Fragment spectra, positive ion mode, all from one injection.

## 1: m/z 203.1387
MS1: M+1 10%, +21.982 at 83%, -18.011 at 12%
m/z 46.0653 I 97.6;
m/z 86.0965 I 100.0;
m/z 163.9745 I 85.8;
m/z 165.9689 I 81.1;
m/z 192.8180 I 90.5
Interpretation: Ion formula probably C9H19N2O3+. Some main peaks are unassigned, so the spectrum may be mixed. It comes off at 1096 s. CE 50.

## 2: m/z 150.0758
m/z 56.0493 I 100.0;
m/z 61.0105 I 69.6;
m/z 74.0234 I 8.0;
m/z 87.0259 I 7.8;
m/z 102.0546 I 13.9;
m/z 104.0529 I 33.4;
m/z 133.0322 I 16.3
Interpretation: Ion C5H12NO4+, likely [M+H]+ of C5H11NO4; structure open. Some main peaks are unassigned, so the spectrum may be mixed. The spectrum may be mixed. It comes off at 1098 s. CE 50.

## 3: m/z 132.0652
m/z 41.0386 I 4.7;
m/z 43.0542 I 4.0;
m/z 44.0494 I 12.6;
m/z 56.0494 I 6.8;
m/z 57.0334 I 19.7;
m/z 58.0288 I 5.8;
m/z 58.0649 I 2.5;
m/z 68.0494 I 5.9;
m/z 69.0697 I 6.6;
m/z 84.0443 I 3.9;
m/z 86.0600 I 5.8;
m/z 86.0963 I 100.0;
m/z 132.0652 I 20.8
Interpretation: The ion is C5H10NO3+. Some main peaks are unassigned, so the spectrum may be mixed. The spectrum may be mixed. It comes off at 1099 s. CE 50.

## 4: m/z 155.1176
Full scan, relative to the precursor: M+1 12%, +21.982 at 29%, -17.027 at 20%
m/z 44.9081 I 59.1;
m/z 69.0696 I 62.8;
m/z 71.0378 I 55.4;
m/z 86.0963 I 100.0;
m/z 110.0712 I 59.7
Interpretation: The ion is C8H15N2O+. It comes off at 1098 s. CE 50.

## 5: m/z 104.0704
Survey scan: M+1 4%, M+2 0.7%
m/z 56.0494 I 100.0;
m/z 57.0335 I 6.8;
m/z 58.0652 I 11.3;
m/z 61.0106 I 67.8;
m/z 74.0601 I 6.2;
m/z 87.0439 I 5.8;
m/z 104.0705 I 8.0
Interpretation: Ion C4H10NO2+, likely [M+H]+ of C4H9NO2; structure open. It comes off at 1097 s. CE 50.
Possible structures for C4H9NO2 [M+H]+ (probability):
- 0.11 (3-aminooxetan-3-yl)methanol, NC1(CO)COC1
- 0.89 something else
Annotated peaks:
- m/z 104.0705 C4H10NO2+ (precursor)
- m/z 87.0439 C4H7O2+ loss of NH3
- m/z 74.0601 C3H8NO+ loss of CH2O
- m/z 58.0652 C3H8N+ loss of CH2O2
- m/z 57.0335 C3H5O+ loss of CH5NO
- m/z 56.0494 C3H6N+ loss of CH4O2

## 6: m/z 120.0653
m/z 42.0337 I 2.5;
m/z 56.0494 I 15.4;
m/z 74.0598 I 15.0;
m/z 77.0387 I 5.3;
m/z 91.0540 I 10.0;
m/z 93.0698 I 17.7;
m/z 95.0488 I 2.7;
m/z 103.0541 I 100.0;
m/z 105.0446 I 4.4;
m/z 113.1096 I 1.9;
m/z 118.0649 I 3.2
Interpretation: The ion is C4H10NO3+. The spectrum may be mixed. It comes off at 1099 s. CE 50.

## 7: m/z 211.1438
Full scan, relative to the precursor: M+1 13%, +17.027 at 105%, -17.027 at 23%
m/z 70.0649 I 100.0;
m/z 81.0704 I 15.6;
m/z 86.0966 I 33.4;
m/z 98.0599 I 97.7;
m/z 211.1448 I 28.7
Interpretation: Ion C11H19N2O2+, likely [M+H]+ of C11H18N2O2; structure open. Class: Carboxylic acids and derivatives. It comes off at 1097 s. CE 50.
Possible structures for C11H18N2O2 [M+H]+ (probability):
- 0.22 Cyclo(proline-leucine), CC(C)CC1NC(=O)C2CCCN2C1=O
- 0.78 something else
Annotated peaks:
- m/z 211.1448 C11H19N2O2+ (precursor)
- m/z 98.0599 C5H8NO+ loss of C6H11NO
- m/z 86.0966 C5H12N+ loss of C6H7NO2
- m/z 81.0704 C6H9+ loss of C5H10N2O2
- m/z 70.0649 C4H8N+ loss of C7H11NO2

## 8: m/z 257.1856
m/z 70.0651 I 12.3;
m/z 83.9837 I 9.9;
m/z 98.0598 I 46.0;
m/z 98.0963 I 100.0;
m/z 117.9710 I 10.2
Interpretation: Ion C13H25N2O3+, likely [M+H]+ of C13H24N2O3; structure open. The spectrum may be mixed. It comes off at 1097 s. CE 50.
Annotated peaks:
- m/z 98.0963 C6H12N+ loss of C7H13NO3
- m/z 98.0598 C5H8NO+ loss of C8H17NO2
- m/z 70.0651 C4H8N+ loss of C9H17NO3

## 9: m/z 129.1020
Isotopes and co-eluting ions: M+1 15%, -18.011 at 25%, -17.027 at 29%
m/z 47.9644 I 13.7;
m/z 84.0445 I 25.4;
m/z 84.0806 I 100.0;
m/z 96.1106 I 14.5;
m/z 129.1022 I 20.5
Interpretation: Ion C6H13N2O+, likely [M+H]+ of C6H12N2O; structure open. It comes off at 1097 s. CE 50.
Possible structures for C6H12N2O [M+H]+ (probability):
- 0.35 NC1CCCCNC1=O
- 0.65 something else
Annotated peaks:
- m/z 129.1022 C6H13N2O+ (precursor)
- m/z 84.0806 C5H10N+ loss of CH3NO
- m/z 84.0445 C4H6NO+ loss of C2H7N

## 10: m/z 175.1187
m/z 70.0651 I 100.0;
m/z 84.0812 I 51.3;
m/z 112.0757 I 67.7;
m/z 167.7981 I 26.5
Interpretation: Ion C6H15N4O2+, likely [M+H]+ of C6H14N4O2; structure open. The spectrum may be mixed. It comes off at 1097 s. CE 50.
Possible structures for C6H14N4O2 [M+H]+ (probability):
- 0.37 Arginine, NC(N)=NCCCC(N)C(=O)O
- 0.63 something else
Annotated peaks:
- m/z 84.0812 C5H10N+ loss of CH5N3O2
- m/z 70.0651 C4H8N+ loss of C2H7N3O2

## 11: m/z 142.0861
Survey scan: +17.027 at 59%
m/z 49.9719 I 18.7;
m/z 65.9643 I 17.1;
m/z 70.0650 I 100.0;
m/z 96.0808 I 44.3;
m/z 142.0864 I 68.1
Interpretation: Ion C7H12NO2+, likely [M+H]+ of C7H11NO2; structure open. It comes off at 1096 s. CE 50.
Annotated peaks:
- m/z 142.0864 C7H12NO2+ (precursor)
- m/z 96.0808 C6H10N+ loss of CH2O2
- m/z 70.0650 C4H8N+ loss of C3H4O2

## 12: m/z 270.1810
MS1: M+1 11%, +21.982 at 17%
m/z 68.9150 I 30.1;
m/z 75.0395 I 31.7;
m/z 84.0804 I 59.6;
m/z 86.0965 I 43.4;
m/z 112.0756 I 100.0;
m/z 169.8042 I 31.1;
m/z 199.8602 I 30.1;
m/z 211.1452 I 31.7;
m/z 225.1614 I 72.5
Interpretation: The ion is C13H24N3O3+. This scan alone may not settle the call. It comes off at 1096 s. CE 50.

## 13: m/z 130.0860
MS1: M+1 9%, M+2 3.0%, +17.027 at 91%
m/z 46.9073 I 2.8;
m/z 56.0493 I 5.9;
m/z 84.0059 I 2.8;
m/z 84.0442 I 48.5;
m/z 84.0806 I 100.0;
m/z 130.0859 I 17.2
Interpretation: Tentatively Pipecolic acid, O=C(O)C1CCCCN1 (C6H11NO2, [M+H]+). It comes off at 1098 s. CE 50.
Possible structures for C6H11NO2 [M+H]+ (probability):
- 0.70 Pipecolic acid, O=C(O)C1CCCCN1
- 0.30 something else
Annotated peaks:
- m/z 130.0859 C6H12NO2+ (precursor)
- m/z 84.0806 C5H10N+ loss of CH2O2
- m/z 84.0442 C4H6NO+ loss of C2H6O
- m/z 56.0493 C3H6N+ loss of C3H6O2

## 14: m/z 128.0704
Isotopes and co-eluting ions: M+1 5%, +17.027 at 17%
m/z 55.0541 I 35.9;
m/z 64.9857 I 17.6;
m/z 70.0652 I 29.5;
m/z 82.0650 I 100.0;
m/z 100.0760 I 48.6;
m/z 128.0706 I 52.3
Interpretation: Ion C6H10NO2+, likely [M+H]+ of C6H9NO2; structure open. It comes off at 1098 s. CE 50.
Annotated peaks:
- m/z 128.0706 C6H10NO2+ (precursor)
- m/z 100.0760 C5H10NO+ loss of CO
- m/z 82.0650 C5H8N+ loss of CH2O2
- m/z 70.0652 C4H8N+ loss of C2H2O2
- m/z 55.0541 C4H7+ loss of C2H3NO2

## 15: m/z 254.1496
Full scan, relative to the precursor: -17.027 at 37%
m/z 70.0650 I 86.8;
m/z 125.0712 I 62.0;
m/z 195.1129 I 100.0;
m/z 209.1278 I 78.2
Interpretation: Ion formula probably C12H20N3O3+. It comes off at 1098 s. CE 50.
Annotated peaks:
- m/z 209.1278 C11H17N2O2+ loss of CH3NO
- m/z 195.1129 C10H15N2O2+ loss of C2H5NO
- m/z 125.0712 C6H9N2O+ loss of C6H11NO2
- m/z 70.0650 C4H8N+ loss of C8H12N2O3

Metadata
Organism or sample type: Escherichia coli
Instrument: Thermo Orbitrap Exploris 240
This injection: time: 4 h; strain: clinical isolate; material: culture supernatant; dose: 4x MIC
Study: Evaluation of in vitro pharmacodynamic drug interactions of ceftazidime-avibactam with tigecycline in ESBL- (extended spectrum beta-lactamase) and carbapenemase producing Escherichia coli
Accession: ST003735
